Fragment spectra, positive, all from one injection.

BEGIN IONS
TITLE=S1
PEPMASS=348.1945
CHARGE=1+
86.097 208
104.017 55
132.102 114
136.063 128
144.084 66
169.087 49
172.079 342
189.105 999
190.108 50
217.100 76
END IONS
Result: By mass alone: 136.063 C5H6N5+, 132.102 C6H14NO2+, 86.097 C5H12N+. Often a marker: 86.097 (leucine or isoleucine immonium); isomers are possible. Elutes at 8.4 min. Collision energy 30.

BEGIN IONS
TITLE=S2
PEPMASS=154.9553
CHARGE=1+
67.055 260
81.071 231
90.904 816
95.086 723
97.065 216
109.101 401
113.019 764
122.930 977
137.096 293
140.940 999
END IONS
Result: Reads as iron adduct ion (FeC2H8O2Cl+). Elutes at 8.4 min. Collision energy 30.

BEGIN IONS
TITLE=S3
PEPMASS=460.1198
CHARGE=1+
89.061 60 C4H9O2+
114.038 88 C5H8NS+
126.023 43 C2H8NO3S+
148.075 44 C9H10NO+
160.043 999 C6H10NO2S+
176.072 203 C10H10NO2+
183.044 50
217.064 154
220.042 53
335.109 52
END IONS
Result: C18H26N3O7S2+; most likely C18H25N3O7S2 as [M+H]+. No structure assigned. Elutes at 8.4 min. Collision energy 30.
Possible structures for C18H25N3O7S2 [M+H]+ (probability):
- CC1(C)SC(C(NC(=O)Cc2ccccc2)C(=O)NCCS(=O)(=O)O)NC1C(=O)O (in silico): 0.20
- something else: 0.80

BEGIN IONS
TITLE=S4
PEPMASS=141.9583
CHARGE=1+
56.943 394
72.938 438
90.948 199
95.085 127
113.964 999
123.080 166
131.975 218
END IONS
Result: Likely inorganic or metal-containing ion. Elutes at 8.4 min. Collision energy 30.

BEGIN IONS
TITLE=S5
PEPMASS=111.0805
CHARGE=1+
55.055 419 C4H7+ (C3H4O lost)
59.920 130
69.071 977 C5H9+ (C2H2O lost)
75.106 128
80.014 150
83.086 274 C6H11+ (CO lost)
84.045 217
93.071 270 C7H9+ (H2O lost)
111.081 999 precursor
END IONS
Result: The ion is C7H11O+. Elutes at 8.4 min. Collision energy 30.
Possible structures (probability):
- 5-propyloxolan-2-one, CCCC1CCC(=O)O1 as [M+H-H2O]+: 0.30
- 2-Ethyl-5-methylfuran, CCc1ccc(C)o1 as [M+H]+: 0.03
- something else: 0.67

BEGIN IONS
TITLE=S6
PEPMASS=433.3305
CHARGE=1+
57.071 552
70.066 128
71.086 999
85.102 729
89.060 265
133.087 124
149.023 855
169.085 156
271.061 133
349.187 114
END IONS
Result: By mass alone: 133.087 C6H13O3+, 89.060 C4H9O2+, 85.102 C6H13+, 71.086 C5H11+, 70.066 C4H8N+. Often a marker: 89.060 (polyethylene glycol unit); isomers are possible. Elutes at 8.4 min. Collision energy 30.

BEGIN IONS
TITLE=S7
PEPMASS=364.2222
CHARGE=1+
72.082 987 C4H10N+
101.060 69 C5H9O2+
113.968 49
115.075 61 C6H11O2+
120.080 71
125.968 51
152.057 140
171.149 999 C9H19N2O+ (C10H11NO3 lost)
199.144 152
222.122 48
END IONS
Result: Likely Val-Val-Phe, CC(C)C(N)C(=O)NC(C(=O)NC(Cc1ccccc1)C(=O)O)C(C)C or a close isomer (C19H29N3O4, [M+H]+). Class: Polypeptides. Elutes at 8.4 min. Collision energy 30.
Possible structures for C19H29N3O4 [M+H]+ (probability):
- Val-Val-Phe, CC(C)C(N)C(=O)NC(C(=O)NC(Cc1ccccc1)C(=O)O)C(C)C: 0.74
- something else: 0.26

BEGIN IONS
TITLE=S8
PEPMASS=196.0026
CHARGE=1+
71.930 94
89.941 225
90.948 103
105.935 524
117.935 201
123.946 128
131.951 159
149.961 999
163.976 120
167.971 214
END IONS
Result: Likely inorganic or metal-containing ion. Elutes at 8.4 min. Collision energy 30.

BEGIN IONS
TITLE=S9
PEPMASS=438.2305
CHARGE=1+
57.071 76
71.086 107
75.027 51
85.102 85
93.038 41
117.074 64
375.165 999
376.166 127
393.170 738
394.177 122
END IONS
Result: By mass alone: 85.102 C6H13+, 71.086 C5H11+. Elutes at 8.4 min. Collision energy 30.

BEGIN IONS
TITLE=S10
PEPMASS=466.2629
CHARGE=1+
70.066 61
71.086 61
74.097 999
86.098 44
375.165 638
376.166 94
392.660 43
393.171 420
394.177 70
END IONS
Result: By mass alone: 74.097 C4H12N+, 71.086 C5H11+, 70.066 C4H8N+. Elutes at 8.4 min. Collision energy 30.

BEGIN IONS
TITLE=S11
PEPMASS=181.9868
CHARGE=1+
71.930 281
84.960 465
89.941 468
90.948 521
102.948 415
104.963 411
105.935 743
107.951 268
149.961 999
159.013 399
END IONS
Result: Likely inorganic or metal-containing ion. Elutes at 8.5 min. Collision energy 30.

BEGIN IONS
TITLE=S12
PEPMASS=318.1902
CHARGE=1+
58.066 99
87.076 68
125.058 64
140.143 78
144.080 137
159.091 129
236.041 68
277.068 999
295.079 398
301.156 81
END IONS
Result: Best ion formula, uncertain: C15H28NO6+. This scan alone may not settle the call. Much of the strong signal is not assigned to this ion. Elutes at 8.5 min. Collision energy 30.

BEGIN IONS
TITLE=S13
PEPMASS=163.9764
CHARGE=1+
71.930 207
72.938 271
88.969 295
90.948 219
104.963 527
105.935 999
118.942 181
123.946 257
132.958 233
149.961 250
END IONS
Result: Likely inorganic or metal-containing ion. Elutes at 8.5 min. Collision energy 30.

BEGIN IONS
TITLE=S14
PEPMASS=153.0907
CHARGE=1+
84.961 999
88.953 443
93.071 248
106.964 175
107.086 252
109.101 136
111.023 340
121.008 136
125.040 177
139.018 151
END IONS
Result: C9H13O2+; most likely C9H12O2 as [M+H]+. No structure assigned. Much of the strong signal is not assigned to this ion. Elutes at 8.5 min. Collision energy 30.

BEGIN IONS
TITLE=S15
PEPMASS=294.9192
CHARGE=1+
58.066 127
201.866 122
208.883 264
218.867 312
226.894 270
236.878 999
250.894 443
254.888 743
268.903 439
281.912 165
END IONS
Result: Likely inorganic or metal-containing ion. Elutes at 8.5 min. Collision energy 30.

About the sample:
Sample origin: Homo sapiens
Instrument: Agilent 6545 QTOF
Extract: 80% methanol
Material: breast cancer cells
Genotype: KDM2B knockdown (shKDM2B)
Strain: MDA-MB-231
This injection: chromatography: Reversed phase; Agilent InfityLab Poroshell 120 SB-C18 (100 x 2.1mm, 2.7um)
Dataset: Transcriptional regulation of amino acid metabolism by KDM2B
